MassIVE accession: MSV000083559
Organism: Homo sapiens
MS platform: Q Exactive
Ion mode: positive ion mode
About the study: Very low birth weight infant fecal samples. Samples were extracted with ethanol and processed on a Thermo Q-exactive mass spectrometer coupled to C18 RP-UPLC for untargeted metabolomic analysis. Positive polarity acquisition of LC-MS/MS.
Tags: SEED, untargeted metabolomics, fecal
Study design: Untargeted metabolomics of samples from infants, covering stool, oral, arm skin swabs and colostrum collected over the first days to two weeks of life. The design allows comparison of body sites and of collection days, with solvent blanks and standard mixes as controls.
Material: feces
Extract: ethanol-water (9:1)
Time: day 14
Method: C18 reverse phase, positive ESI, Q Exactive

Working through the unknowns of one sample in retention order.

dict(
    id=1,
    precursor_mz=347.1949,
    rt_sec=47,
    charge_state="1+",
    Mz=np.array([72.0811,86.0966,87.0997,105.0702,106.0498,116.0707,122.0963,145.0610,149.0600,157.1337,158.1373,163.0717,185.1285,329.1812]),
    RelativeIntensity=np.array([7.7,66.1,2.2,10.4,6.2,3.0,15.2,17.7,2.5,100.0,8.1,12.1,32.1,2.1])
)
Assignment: Low-mass fragments fit 145.0610 C5H9N2O3+, 122.0963 C8H12N+, 86.0966 C5H12N+. Ranked ion formulas (unconfirmed): C19H27N2O4+, score 0.43.

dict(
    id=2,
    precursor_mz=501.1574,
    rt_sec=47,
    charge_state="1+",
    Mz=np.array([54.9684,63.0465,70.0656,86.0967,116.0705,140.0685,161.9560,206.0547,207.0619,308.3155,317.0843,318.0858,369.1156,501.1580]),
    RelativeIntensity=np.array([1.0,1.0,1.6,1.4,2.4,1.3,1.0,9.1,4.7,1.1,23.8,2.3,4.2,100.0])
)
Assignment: Precursor loses C5H8O4 to 369.1156. Main product ions: 369.1156 C15H22NaO9+, 317.0843 C11H18NaO9+, 207.0619 C9H12NaO4+. Tentatively COc1cc(OC)c(OC2OC(COC3OCC(O)(CO)C3O)C(O)C(O)C2O)c(OC)c1 or a related isomer (C20H30O13, [M+Na]+). Likely class: Organooxygen compounds.

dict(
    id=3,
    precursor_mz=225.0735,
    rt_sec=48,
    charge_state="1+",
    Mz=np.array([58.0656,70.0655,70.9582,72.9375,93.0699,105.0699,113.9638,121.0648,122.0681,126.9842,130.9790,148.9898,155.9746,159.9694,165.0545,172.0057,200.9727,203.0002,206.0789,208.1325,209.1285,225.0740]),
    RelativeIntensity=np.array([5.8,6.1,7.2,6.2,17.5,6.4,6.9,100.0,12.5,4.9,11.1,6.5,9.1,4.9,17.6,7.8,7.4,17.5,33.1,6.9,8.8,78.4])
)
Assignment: C9H14NaO5+; most likely C9H14O5 as [M+Na]+. No structure assigned. This scan alone may not settle the call.

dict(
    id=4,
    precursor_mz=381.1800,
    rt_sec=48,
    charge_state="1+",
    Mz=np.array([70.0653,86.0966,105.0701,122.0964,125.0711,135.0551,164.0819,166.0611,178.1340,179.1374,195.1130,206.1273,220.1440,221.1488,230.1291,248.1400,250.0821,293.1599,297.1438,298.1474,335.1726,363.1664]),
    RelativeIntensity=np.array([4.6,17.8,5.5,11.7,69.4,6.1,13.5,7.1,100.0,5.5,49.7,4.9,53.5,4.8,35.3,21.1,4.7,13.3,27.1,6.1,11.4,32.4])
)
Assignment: Low-mass fragments fit 122.0964 C8H12N+, 105.0701 C8H9+, 86.0966 C5H12N+. Ranked ion formulas (unconfirmed): C14H29N4O6S+, score 0.12.

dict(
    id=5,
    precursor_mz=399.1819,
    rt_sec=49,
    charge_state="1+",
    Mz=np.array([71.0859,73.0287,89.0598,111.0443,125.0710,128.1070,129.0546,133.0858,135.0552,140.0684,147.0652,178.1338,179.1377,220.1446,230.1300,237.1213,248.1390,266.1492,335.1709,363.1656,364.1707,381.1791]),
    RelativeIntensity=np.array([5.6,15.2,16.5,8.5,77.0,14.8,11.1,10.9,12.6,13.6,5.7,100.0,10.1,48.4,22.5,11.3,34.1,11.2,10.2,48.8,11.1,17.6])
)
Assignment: Low-mass fragments fit 111.0443 C6H7O2+, 89.0598 C4H9O2+, 73.0287 C3H5O2+.

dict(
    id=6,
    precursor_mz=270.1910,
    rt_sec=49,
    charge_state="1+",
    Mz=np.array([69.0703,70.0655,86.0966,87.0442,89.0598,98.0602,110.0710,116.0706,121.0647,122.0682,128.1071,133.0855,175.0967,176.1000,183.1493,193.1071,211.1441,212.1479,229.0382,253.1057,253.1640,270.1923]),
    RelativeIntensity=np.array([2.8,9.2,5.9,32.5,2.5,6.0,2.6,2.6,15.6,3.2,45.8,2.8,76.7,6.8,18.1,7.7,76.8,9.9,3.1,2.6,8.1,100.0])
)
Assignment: Precursor loses NH3 to 253.1640. Best ion formula, uncertain: C12H24N5O2+. This scan alone may not settle the call.
Ranked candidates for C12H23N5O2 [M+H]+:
  0.20 cyclo(L-Leu-Arg), CC(C)CC1NC(=O)C(CCCNC(=N)N)NC1=O
  0.04 CCC(C)C1NC(=O)C(CCCNC(=N)N)NC1=O (in silico)
  0.76 other

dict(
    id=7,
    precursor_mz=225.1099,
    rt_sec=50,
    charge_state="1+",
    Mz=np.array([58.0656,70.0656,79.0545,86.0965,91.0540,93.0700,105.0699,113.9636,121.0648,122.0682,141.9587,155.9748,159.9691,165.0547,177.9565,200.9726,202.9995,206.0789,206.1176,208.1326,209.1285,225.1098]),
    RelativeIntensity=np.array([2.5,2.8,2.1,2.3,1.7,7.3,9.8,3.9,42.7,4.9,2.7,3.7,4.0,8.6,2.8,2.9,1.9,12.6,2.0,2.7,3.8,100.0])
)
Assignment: Fragment formulas: 121.0648 C8H9O+, 105.0699 C8H9+, 93.0700 C7H9+, 79.0545 C6H7+. C10H18NaO4+; most likely C10H18O4 as [M+Na]+. No structure assigned.

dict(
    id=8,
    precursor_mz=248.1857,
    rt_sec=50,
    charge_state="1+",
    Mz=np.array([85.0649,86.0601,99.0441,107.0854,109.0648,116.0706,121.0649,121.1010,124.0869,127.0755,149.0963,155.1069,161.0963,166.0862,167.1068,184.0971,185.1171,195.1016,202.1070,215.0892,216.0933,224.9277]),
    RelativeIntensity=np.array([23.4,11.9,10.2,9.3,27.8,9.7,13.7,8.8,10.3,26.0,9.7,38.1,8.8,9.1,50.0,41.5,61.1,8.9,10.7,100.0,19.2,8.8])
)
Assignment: Main product ions: 185.1171 C10H17O3+, 167.1068 C10H15O2+, 155.1069 C9H15O2+. C12H26NO4+; most likely C12H22O4 as [M+NH4]+. No structure assigned.
